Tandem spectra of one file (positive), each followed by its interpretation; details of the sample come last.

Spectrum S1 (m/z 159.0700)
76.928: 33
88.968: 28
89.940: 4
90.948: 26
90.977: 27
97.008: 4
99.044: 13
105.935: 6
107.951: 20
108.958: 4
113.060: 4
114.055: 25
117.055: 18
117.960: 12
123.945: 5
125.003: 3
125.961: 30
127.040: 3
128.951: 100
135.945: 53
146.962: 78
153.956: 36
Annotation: Reads as inorganic or metal-containing ion. Confidence 0.80. It comes off at 6.1 min.

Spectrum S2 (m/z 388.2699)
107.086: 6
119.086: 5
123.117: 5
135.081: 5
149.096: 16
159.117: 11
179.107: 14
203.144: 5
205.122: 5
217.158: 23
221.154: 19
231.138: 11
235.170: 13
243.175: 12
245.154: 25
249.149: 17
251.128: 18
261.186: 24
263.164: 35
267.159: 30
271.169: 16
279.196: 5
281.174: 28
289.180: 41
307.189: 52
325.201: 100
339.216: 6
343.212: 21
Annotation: Best ion formula, uncertain: C20H38NO6+. It comes off at 5.5 min.

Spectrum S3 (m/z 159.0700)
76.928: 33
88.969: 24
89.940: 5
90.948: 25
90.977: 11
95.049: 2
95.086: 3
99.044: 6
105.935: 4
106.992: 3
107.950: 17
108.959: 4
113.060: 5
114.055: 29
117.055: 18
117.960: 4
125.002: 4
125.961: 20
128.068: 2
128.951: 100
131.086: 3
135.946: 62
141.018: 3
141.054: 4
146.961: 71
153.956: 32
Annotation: Reads as inorganic or metal-containing ion. This scan alone may not settle the call. Confidence 0.78. It comes off at 5.5 min.

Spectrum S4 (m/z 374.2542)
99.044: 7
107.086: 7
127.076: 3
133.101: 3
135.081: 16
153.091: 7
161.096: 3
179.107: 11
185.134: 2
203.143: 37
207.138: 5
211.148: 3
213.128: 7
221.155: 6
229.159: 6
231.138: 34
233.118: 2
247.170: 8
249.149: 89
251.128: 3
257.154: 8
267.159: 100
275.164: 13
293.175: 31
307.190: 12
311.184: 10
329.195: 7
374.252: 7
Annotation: The ion is C19H36NO6+. This scan alone may not settle the call. Much of the strong signal is not assigned to this ion. It comes off at 5.3 min.

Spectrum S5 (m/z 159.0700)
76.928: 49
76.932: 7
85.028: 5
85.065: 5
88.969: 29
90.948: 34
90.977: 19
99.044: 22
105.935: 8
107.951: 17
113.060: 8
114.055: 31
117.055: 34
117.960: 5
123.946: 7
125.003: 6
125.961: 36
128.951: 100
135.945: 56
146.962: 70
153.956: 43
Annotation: Reads as inorganic or metal-containing ion. Confidence 0.80. It comes off at 6.5 min.

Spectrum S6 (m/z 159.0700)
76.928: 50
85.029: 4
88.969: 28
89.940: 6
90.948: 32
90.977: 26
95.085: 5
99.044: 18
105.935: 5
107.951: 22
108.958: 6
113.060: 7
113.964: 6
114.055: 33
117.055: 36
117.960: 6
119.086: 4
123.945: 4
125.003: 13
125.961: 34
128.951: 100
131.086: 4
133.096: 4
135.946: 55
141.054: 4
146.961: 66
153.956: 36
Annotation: Reads as inorganic or metal-containing ion. This scan alone may not settle the call. Confidence 0.78. It comes off at 6.2 min.

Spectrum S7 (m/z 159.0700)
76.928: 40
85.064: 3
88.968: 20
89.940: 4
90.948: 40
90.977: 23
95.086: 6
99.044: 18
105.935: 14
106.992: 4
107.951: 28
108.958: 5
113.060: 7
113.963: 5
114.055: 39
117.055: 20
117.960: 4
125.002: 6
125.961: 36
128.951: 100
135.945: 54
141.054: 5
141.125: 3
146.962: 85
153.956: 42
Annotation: Reads as inorganic or metal-containing ion. This scan alone may not settle the call. Confidence 0.78. It comes off at 6.3 min.

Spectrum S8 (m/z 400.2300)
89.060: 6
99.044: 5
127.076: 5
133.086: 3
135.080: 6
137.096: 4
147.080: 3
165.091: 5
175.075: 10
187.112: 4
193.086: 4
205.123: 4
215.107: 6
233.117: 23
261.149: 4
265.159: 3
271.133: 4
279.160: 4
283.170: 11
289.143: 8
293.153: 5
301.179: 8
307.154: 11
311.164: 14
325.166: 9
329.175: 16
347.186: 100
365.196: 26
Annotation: Small ions: 135.080 C9H11O+, 89.060 C4H9O2+. No confident formula. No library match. It comes off at 5.7 min.

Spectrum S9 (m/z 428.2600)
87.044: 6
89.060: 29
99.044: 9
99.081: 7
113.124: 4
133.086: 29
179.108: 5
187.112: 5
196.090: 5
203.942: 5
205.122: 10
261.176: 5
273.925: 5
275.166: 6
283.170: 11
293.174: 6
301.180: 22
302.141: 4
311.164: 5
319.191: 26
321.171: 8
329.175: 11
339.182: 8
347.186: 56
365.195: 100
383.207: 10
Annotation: Small ions: 133.086 C6H13O3+, 99.081 C6H11O+, 99.044 C5H7O2+, 89.060 C4H9O2+, 87.044 C4H7O2+. Often a marker: 133.086 (polyethylene glycol unit), 89.060 (polyethylene glycol unit); isomers are possible. No confident formula. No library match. It comes off at 6.2 min.

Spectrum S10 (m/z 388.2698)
137.133: 23 C10H17+
139.076: 11 C8H11O2+
165.091: 35 C10H13O2+
179.107: 19 C11H15O2+
193.086: 32 C11H13O3+
195.138: 13 C12H19O2+
203.143: 13 C14H19O+
205.122: 12 C13H17O2+
211.097: 51 C11H15O4+
217.159: 23
221.154: 12
227.127: 21 C12H19O4+
233.118: 12
241.144: 15 C13H21O4+
245.154: 30
249.149: 19
251.128: 26
261.184: 11
263.164: 29
267.159: 36
269.139: 20
279.195: 19 C17H27O3+
285.169: 43 C15H25O5+
289.180: 15 C18H25O3+
307.190: 44 C18H27O4+
325.201: 100 C18H29O5+
343.212: 56 C18H31O6+
388.270: 16 precursor
Annotation: Likely formula C20H34O6 ([M+NH4]+, ion C20H38NO6+). Confidence 0.87. It comes off at 5.8 min.

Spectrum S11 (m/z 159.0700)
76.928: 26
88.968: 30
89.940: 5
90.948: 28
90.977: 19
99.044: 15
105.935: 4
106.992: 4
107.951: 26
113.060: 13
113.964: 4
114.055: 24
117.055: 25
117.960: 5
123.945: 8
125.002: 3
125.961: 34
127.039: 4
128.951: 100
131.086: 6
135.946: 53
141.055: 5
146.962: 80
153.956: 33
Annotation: Reads as inorganic or metal-containing ion. This scan alone may not settle the call. Confidence 0.78. It comes off at 6.4 min.

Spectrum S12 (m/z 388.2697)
83.085: 3 C6H11+
109.101: 2
135.081: 2
137.096: 2
161.133: 2
179.107: 2
187.111: 2
205.122: 11 C13H17O2+
207.138: 18 C13H19O2+
211.133: 2
233.118: 10
243.176: 7 C17H23O+
245.156: 3
249.149: 3
251.127: 17
261.185: 11 C17H25O2+
263.166: 2
267.161: 2
269.140: 3
271.169: 12 C18H23O2+
279.196: 3 C17H27O3+
281.175: 3
289.180: 16 C18H25O3+
291.162: 2
307.190: 64 C18H27O4+
309.168: 3
325.202: 11 C18H29O5+
388.270: 100 precursor
Annotation: Best ion formula, uncertain: C20H38NO6+. This scan alone may not settle the call. Confidence 0.74. It comes off at 5.3 min.

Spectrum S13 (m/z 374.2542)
149.097: 13 C10H13O+
161.096: 13 C11H13O+
179.106: 19 C11H15O2+
187.112: 14 C13H15O+
203.143: 17 C14H19O+
205.123: 27 C13H17O2+
207.138: 14
217.159: 16
233.117: 33
235.170: 12
241.143: 20 C13H21O4+
243.175: 14 C17H23O+
245.154: 12 C16H21O2+
249.148: 25
251.128: 51
261.185: 25 C17H25O2+
263.165: 24 C16H23O3+
267.159: 41
271.169: 27 C18H23O2+
275.165: 13 C17H23O3+
281.175: 18 C16H25O4+
285.170: 13 C15H25O5+
289.179: 48 C18H25O3+
293.175: 20 C17H25O4+
307.190: 100 C18H27O4+
325.201: 98 C18H29O5+
343.212: 14 C18H31O6+
374.255: 50 precursor
Annotation: Likely formula C19H32O6 ([M+NH4]+, ion C19H36NO6+). Confidence 0.87. It comes off at 5.4 min.

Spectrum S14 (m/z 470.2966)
81.070: 7 C6H9+
87.044: 11 C4H7O2+
89.060: 61 C4H9O2+
97.101: 2
99.044: 92 C5H7O2+
99.081: 11 C6H11O+
104.107: 2
114.091: 11
117.055: 61 C5H9O3+
125.096: 8 C8H13O+
131.070: 2
133.086: 55 C6H13O3+
143.107: 10 C8H15O2+
161.082: 3
177.113: 5 C8H17O4+
184.073: 3
187.133: 3
205.108: 4
215.128: 100 C11H19O4+
215.149: 4
231.162: 3
259.154: 17
303.179: 14
347.206: 3
391.234: 3
435.259: 10 C21H39O9+
453.269: 13 C21H41O10+
Annotation: Likely formula C21H40O10 ([M+NH4]+, ion C21H44NO10+). This scan alone may not settle the call. Confidence 0.85. It comes off at 6.4 min.

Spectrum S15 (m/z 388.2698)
139.075: 15 C8H11O2+
149.096: 15 C10H13O+
179.107: 18 C11H15O2+
195.138: 18 C12H19O2+
203.143: 9 C14H19O+
205.123: 12 C13H17O2+
217.159: 26
221.154: 25
223.133: 8
225.112: 9
233.117: 13
235.170: 14
241.144: 22 C13H21O4+
245.153: 23
249.148: 18
251.128: 29
261.185: 21 C17H25O2+
263.165: 35
267.159: 33
269.138: 14
271.170: 8 C18H23O2+
281.174: 14
285.170: 35 C15H25O5+
289.180: 31 C18H25O3+
307.190: 52 C18H27O4+
325.201: 100 C18H29O5+
343.212: 22 C18H31O6+
388.270: 82 precursor
Annotation: Best ion formula, uncertain: C20H38NO6+. Confidence 0.52. It comes off at 5.6 min.

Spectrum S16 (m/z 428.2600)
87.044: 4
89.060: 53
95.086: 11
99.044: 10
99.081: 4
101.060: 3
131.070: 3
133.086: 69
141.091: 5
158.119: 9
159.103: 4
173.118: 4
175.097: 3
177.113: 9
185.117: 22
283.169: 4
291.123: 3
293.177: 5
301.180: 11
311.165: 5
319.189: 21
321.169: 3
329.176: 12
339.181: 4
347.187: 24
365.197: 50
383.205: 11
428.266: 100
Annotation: Small ions: 173.118 C9H17O3+, 141.091 C8H13O2+, 133.086 C6H13O3+, 99.081 C6H11O+, 99.044 C5H7O2+, 95.086 C7H11+, 89.060 C4H9O2+, 87.044 C4H7O2+. Often a marker: 133.086 (polyethylene glycol unit), 89.060 (polyethylene glycol unit); isomers are possible. No confident formula. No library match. It comes off at 5.9 min.

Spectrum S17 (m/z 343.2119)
95.086: 11 C7H11+
119.086: 10 C9H11+
123.081: 20 C8H11O+
137.133: 46 C10H17+
147.081: 25 C10H11O+
163.112: 13 C11H15O+
165.091: 100 C10H13O2+
167.070: 12 C9H11O3+
175.076: 11 C11H11O2+
179.107: 12 C11H15O2+
187.112: 9 C13H15O+
193.086: 74
195.065: 26
203.143: 30
205.123: 36
211.097: 87 C11H15O4+
217.159: 15 C15H21O+
221.154: 15 C14H21O2+
227.128: 23 C12H19O4+
233.117: 21
245.154: 11 C16H21O2+
249.149: 29 C15H21O3+
251.128: 38
267.159: 30 C15H23O4+
269.138: 9 C14H21O5+
285.169: 15 C15H25O5+
307.190: 16 C18H27O4+
325.201: 11 C18H29O5+
Annotation: Likely formula C18H30O6 ([M+H]+, ion C18H31O6+). Confidence 0.80. It comes off at 5.8 min.

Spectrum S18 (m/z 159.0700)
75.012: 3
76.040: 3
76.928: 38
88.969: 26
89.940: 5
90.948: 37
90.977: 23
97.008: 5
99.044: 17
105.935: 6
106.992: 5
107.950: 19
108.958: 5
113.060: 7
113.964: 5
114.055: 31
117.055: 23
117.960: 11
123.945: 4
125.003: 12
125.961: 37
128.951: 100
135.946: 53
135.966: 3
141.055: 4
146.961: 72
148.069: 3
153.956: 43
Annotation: Reads as inorganic or metal-containing ion. This scan alone may not settle the call. Confidence 0.78. It comes off at 5.9 min.

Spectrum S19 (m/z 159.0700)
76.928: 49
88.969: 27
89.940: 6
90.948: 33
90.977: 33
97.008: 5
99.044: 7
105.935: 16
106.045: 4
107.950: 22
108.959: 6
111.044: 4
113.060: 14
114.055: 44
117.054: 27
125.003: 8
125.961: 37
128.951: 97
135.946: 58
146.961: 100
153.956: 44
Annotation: Reads as inorganic or metal-containing ion. This scan alone may not settle the call. Confidence 0.78. It comes off at 6.6 min.

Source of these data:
Source given for the study: environmental samples
Instrument: Q Exactive
Sample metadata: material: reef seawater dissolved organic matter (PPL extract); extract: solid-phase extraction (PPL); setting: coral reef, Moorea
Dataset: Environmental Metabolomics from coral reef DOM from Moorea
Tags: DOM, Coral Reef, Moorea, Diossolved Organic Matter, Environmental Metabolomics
